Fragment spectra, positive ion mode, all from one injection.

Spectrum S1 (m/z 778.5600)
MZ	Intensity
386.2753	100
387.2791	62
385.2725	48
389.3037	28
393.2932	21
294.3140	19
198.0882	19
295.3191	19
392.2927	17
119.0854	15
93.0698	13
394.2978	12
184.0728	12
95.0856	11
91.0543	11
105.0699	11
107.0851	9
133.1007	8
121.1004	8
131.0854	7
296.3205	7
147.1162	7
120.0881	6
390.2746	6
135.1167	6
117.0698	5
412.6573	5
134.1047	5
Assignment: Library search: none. No confident formula. Small ions: 119.0854 C9H11+, 105.0699 C8H9+, 95.0856 C7H11+, 93.0698 C7H9+, 91.0543 C7H7+. tR 3414 s.

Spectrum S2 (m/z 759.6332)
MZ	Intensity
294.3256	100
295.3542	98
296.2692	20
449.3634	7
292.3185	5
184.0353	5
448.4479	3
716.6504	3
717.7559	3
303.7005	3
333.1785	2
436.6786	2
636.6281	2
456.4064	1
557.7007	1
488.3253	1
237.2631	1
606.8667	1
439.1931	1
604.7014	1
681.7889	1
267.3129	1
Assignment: Ion formula C43H88N2O6P+; adduct and structure open. A better scan would help confirm this. tR 3415 s.

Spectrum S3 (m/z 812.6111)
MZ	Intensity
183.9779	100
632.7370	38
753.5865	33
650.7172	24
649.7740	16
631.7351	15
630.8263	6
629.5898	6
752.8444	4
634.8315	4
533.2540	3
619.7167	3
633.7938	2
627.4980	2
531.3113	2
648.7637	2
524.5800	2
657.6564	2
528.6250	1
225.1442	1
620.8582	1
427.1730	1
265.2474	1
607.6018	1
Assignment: Best ion formula, uncertain: C46H87NO8P+. A better scan would help confirm this. tR 3426 s.

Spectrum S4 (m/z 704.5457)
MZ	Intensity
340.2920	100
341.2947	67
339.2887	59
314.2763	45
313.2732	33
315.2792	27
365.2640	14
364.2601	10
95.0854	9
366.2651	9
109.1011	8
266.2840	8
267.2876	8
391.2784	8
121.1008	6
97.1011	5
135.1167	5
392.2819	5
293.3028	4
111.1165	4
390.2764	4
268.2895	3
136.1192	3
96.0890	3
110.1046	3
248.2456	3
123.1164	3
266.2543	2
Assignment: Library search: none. No confident formula. Small ions: 121.1008 C9H13+, 109.1011 C8H13+, 97.1011 C7H13+, 95.0854 C7H11+. tR 3429 s.

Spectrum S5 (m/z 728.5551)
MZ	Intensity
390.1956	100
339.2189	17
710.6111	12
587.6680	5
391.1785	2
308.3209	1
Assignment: Best ion formula, uncertain: C41H79NO7P+. tR 3435 s.

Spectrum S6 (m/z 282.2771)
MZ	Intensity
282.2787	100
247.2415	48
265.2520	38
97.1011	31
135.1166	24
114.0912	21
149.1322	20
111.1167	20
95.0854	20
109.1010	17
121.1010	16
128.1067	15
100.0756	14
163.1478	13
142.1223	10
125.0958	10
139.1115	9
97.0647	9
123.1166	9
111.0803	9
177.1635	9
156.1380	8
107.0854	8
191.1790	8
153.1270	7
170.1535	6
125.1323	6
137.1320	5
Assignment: Fragments: 265.2520 C18H33O+, 247.2415 C18H31+, 135.1166 C10H15+, 97.1011 C7H13+. A weak lead: FA 18:1 amide, C18H35NO, [M+H]+. (p = 0.53). tR 3438 s.

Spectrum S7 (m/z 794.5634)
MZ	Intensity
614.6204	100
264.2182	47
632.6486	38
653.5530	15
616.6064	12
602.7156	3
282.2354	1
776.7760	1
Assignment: Best ion formula, uncertain: C45H81NO8P+. A better scan would help confirm this. (p = 0.70). tR 3443 s.

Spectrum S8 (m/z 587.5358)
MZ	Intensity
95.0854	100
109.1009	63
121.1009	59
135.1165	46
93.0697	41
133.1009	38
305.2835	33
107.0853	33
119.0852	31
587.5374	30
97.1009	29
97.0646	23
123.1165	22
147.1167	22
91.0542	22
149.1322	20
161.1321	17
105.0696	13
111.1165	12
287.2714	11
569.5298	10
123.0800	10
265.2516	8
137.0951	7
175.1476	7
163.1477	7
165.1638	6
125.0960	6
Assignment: Fragment formulas: 121.1009 C9H13+, 109.1009 C8H13+, 95.0854 C7H11+. Best ion formula, uncertain: C39H71O3+. (p = 0.71). tR 3449 s.

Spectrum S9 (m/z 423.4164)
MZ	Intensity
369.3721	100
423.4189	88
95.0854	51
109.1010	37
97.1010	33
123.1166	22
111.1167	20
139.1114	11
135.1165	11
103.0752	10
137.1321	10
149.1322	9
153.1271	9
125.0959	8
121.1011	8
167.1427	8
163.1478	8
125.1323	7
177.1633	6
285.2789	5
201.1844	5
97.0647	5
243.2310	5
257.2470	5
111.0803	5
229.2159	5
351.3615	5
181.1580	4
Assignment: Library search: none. Candidate ion formulas, none certain: C28H55O2+ (score 0.65, explains 100%). Small ions: 123.1166 C9H15+, 111.1167 C8H15+, 109.1010 C8H13+, 97.1010 C7H13+, 95.0854 C7H11+. tR 3452 s.

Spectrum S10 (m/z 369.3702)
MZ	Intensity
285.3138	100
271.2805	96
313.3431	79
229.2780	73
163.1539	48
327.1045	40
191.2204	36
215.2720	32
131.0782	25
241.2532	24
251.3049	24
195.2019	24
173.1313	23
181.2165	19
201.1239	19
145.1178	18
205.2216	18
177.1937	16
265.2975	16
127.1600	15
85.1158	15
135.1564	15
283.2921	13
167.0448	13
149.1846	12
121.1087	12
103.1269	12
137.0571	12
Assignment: Main product ions: 285.3138 C19H41O+, 241.2532 C16H33O+. Best ion formula, uncertain: C24H49O2+. Much of the strong signal is not assigned to this ion. tR 3452 s.

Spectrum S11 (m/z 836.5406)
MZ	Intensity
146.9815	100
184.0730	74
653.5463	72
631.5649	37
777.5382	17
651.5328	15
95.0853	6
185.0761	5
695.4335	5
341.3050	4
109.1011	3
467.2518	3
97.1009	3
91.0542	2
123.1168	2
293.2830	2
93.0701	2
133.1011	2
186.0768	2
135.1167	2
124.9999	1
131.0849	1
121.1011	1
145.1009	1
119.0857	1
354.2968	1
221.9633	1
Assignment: Best ion formula, uncertain: C46H79NO10P+. (p = 0.56). tR 3457 s.

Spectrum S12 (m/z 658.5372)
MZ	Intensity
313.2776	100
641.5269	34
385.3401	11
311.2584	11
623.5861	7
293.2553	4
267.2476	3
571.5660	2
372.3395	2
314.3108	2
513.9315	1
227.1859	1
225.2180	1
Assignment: Best ion formula, uncertain: C41H72NO5+. A better scan would help confirm this. tR 3463 s.

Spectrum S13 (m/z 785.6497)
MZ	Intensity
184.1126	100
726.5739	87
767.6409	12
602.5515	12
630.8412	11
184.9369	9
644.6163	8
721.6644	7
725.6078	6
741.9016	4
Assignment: A weak lead: SM 40:2;O2, C45H89N2O6P, [M+H]+. A better scan would help confirm this. (p = 0.67). tR 3466 s.

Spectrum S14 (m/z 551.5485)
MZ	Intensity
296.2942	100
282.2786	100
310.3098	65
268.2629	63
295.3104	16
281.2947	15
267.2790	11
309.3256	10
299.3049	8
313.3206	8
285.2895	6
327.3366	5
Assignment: Fragment formulas: 310.3098 C20H40NO+, 296.2942 C19H38NO+, 282.2786 C18H36NO+. Tentatively N-[2-(hexadecanoylamino)ethyl]heptadecanamide, CCCCCCCCCCCCCCCCC(=O)NCCNC(=O)CCCCCCCCCCCCCCC or a related isomer (C35H70N2O2, [M+H]+). Class: Fatty Acyls. (p = 0.57). tR 3473 s.
Candidates for C35H70N2O2 [M+H]+, with the chance of each: N-[2-(hexadecanoylamino)ethyl]heptadecanamide, CCCCCCCCCCCCCCCCC(=O)NCCNC(=O)CCCCCCCCCCCCCCC (57%); N-[3-(hexadecanoylamino)propyl]hexadecanamide, CCCCCCCCCCCCCCCC(=O)NCCCNC(=O)CCCCCCCCCCCCCCC (8%); not listed (35%)

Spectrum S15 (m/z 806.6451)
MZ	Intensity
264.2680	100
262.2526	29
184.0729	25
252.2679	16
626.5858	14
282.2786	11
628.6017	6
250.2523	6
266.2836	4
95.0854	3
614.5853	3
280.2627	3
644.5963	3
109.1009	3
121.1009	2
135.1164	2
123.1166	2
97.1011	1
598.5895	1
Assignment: A weak lead: HexCer 42:4;O2, C48H87NO8, [M+H]+. (p = 0.53). tR 3475 s.

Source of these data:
Organism: Mus musculus
Instrument: LTQ Orbitrap Velos
Preparation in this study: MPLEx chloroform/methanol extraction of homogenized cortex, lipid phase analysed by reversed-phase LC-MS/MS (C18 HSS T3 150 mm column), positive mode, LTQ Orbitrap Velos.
Strain: C57BL/6J
Extract: MPLEx chloroform/methanol, lipid phase
Method: LC-MS/MS lipidomics, positive mode, C18 150 mm
Time: 6 days
Treatment: wild-type West Nile virus
Material: brain cortex
Title: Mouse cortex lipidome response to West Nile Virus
Keywords: omics, lipidomics, WNV
Repository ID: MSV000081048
